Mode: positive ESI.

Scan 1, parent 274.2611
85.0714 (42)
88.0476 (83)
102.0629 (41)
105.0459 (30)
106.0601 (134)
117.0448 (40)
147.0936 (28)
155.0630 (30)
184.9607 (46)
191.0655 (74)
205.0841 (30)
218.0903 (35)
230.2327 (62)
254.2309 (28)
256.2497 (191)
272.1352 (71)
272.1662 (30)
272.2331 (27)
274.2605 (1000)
Losses from the precursor: H2O to 256.2497. No formula scored well. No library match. Eluted at 8.6 min.

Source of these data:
Sample origin: Cortinarius cacaocolor
Mass spectrometer: impact HD
Study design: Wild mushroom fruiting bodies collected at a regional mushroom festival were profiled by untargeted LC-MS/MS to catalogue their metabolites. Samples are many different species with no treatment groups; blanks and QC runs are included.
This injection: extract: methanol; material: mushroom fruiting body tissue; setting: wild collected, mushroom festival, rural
Title: Mount Pisgah Mushrooms 2019 Samples
Keywords: Mushrooms, Mount Pisgah
MassIVE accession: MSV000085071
